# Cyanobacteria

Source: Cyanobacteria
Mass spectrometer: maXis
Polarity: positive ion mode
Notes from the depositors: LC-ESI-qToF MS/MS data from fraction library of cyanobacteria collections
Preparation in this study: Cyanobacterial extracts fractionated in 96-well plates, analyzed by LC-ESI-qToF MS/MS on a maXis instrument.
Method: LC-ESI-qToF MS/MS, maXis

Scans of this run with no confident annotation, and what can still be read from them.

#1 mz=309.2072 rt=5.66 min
* 309.2040 999 (C16H30NaO4+ precursor)
* 149.0937 702 (C8H14NaO+)
* 235.1298 313 (C12H20NaO3+)
* 291.1960 264 (C16H28NaO3+)
* 150.0983 249
* 121.0631 198
* 194.1278 136
* 307.1887 122
* 166.0958 121
* 269.1973 100
* 207.1007 98 (C10H16NaO3+)
* 165.0539 97
* 167.1041 85 (C8H16NaO2+)
* 268.1917 81
* 211.1447 80
* 248.1952 80
* 182.0909 78
* 165.0896 76
* 221.1186 76
* 268.2301 72
* 195.1007 70 (C9H16NaO3+)
* 293.2121 70
* 139.0791 63
* 152.0790 61
* 245.0882 60
* 274.1894 60
* 266.0747 59
* 135.0758 58
Assignment: Ion formula probably C16H30NaO4+. A better scan would help confirm this. Confidence 0.82.

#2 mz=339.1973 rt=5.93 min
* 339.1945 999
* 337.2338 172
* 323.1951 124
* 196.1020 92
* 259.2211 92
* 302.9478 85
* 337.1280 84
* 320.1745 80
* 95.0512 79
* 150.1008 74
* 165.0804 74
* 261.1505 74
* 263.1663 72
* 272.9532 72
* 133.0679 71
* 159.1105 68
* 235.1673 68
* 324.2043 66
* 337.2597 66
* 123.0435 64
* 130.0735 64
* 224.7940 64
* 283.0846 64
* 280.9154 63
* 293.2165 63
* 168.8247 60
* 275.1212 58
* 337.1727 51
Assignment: Ion formula probably C20H28NaO3+. This ion alone may not settle the call.

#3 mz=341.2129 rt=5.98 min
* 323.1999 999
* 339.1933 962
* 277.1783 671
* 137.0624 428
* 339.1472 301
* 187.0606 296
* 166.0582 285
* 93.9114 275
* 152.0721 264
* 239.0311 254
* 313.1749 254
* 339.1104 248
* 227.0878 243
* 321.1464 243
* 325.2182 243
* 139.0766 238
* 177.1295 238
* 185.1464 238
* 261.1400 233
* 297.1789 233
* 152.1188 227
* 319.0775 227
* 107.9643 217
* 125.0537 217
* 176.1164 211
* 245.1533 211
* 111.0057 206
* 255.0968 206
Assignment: Ion formula probably C20H30NaO3+. This ion alone may not settle the call.

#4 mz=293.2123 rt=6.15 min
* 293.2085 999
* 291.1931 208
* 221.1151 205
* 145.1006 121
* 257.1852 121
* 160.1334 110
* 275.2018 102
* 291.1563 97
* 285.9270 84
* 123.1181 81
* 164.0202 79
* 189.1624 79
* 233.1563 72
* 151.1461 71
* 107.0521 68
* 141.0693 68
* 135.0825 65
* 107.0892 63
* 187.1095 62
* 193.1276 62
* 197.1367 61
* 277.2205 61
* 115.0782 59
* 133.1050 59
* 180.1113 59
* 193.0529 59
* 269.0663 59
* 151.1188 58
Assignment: Ion formula probably C18H29O3+.

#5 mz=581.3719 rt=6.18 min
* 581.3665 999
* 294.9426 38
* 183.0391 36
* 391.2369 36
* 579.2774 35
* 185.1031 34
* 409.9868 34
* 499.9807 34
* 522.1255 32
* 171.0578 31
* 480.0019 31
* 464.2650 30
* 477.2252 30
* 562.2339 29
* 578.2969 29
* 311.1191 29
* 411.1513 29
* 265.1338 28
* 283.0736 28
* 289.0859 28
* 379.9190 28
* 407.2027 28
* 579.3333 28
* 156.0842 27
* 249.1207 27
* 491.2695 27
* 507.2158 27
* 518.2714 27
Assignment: Ion formula probably C30H54NaO9+. This ion alone may not settle the call.

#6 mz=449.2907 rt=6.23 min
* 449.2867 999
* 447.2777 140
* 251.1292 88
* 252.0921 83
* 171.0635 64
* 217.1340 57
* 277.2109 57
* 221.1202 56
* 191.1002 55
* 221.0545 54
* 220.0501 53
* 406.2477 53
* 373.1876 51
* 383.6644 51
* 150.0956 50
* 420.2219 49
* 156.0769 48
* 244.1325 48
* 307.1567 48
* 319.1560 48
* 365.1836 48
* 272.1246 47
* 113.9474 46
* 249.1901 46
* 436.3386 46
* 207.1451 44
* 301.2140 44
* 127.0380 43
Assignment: Ion formula probably C24H42NaO6+. This ion alone may not settle the call.

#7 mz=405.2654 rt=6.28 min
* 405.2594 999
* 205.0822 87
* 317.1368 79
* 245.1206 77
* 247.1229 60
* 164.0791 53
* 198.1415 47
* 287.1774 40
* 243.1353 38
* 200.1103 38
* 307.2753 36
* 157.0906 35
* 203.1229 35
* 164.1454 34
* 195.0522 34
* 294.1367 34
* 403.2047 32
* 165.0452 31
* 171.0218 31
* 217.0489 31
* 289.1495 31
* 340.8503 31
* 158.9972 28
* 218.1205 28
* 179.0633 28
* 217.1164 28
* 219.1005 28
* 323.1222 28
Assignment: Ion formula probably C24H37O5+. A better scan would help confirm this.

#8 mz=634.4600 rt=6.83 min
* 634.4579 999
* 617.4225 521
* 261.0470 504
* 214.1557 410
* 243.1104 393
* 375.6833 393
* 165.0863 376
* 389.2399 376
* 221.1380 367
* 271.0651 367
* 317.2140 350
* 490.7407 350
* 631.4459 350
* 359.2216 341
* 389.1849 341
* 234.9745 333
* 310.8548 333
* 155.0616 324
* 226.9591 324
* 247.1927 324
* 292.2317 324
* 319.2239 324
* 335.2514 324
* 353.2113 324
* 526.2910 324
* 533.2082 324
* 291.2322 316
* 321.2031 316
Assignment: Ion formula probably C33H64NO10+. A better scan would help confirm this.

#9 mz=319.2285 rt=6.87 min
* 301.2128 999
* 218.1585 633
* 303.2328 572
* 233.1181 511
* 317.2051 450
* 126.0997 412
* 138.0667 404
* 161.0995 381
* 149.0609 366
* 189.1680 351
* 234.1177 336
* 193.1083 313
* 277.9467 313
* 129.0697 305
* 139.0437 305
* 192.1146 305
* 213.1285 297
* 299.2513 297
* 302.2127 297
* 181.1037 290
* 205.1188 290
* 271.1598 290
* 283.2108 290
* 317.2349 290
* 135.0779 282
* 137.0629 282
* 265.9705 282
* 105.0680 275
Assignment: Ion formula probably C20H31O3+. A better scan would help confirm this.

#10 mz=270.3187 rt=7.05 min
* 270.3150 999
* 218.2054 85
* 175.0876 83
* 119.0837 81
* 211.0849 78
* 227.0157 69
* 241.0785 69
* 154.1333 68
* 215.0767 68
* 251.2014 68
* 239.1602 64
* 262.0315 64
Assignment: Ion formula probably C18H40N+. A better scan would help confirm this.

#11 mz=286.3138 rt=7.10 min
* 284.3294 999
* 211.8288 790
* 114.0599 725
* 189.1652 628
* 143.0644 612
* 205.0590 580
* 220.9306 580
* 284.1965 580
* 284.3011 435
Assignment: Ion formula probably C18H40NO+. A better scan would help confirm this.

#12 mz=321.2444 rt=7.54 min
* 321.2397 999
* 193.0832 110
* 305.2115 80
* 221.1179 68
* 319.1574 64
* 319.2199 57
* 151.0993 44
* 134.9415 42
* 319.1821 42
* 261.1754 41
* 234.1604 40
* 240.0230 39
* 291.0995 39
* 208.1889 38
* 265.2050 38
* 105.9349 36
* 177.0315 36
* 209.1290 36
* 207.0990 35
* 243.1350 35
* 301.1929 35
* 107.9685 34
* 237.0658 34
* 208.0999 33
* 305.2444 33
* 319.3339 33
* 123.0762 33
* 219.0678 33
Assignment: Ion formula probably C20H33O3+. A better scan would help confirm this.

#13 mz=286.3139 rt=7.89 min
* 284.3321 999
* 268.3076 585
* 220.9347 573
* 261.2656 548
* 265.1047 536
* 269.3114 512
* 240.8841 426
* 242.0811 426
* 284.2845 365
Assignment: Ion formula probably C18H40NO+. A better scan would help confirm this.

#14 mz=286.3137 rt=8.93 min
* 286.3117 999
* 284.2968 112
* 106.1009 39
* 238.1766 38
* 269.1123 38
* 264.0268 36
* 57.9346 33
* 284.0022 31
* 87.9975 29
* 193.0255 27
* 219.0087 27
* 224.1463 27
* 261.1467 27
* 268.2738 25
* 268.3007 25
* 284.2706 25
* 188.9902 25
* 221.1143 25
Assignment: Ion formula C18H40NO+; adduct and structure open. A better scan would help confirm this.

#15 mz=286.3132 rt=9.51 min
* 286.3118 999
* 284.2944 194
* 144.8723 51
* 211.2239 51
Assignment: Ion formula probably C18H40NO+. A better scan would help confirm this.

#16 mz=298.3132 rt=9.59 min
* 256.2639 999 (C16H34NO+)
* 298.3111 336 (C19H40NO+ precursor)
* 257.2661 322
* 259.2795 60
* 184.8928 57
* 213.7479 56
* 226.9469 56
* 239.2404 51
* 70.9879 48
* 196.1961 46
* 255.8218 46
Assignment: C19H40NO+; most likely C19H39NO as [M+H]+. No structure assigned. A better scan would help confirm this. Confidence 0.82.
Ranked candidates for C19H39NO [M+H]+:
Palmitoylisopropylamide, CCCCCCCCCCCCCCCC(=O)NC(C)C 30%
Hexadecanoic acid propylamide, CCCCCCCCCCCCCCCC(=O)NCCC 3%
not listed 67%

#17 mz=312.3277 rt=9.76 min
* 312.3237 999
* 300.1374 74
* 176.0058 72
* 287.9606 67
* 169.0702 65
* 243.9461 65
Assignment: Ion formula probably C20H42NO+. A better scan would help confirm this.

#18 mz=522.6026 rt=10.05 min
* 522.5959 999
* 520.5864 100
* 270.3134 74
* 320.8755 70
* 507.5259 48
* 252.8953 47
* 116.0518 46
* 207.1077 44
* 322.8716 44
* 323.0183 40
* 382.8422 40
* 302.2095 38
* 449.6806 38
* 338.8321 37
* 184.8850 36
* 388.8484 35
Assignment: Ion formula probably C36H76N+. A better scan would help confirm this.

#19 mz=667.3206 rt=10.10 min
* 667.3145 999 (C38H43N4O7+ precursor)
* 566.2923 328
* 549.2910 168
* 521.2913 150
* 567.2883 135 (C35H39N2O5+)
* 422.2436 133
* 593.2776 118 (C35H37N4O5+)
* 503.2482 115
* 550.2922 113
* 576.2703 94
* 465.2267 92
* 522.3002 77
* 575.2637 77 (C35H35N4O4+)
* 650.3010 74
* 594.2761 65
* 451.2123 65
* 475.2526 60
* 226.9521 57
* 623.3252 52 (C37H43N4O5+)
* 595.2832 51 (C36H39N2O6+)
* 504.2502 51
* 466.2242 49 (C27H32NO6+)
* 492.2103 46 (C27H30N3O6+)
* 538.2432 46
* 450.2788 44
* 493.2597 44
* 502.2343 44
* 532.2542 41
Assignment: C38H43N4O7+; most likely C38H42N4O7 as [M+H]+. No structure assigned. Class: Tetrapyrroles and derivatives. Confidence 0.89.
Ranked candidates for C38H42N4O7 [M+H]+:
C=Cc1c(C)c2cc3nc(c4c5nc(cc6[nH]c(cc1[nH]2)c(C)c6CC)C(C)=C5C(=O)OC4(O)C(=O)OCC)C(CCC(=O)OCC)C3C 44%
COC(=O)CCC1=C(C)C2=NC1=CC1=NC(=Cc3[nH]c(c(=C(C)O)c3C)=CC3=NC(=C2)C(CCC(=O)OC)=C3C)C(C)=C1CCC(=O)OC 6%
CCOC(=O)CC(O)=c1c(C)c2[nH]c1=CC1=NC(=CC3=NC(=CC4=NC(=C2)C(C)=C4CCC(=O)OC)C(CCC(=O)OC)=C3C)C(C)=C1C 4%
not listed 46%
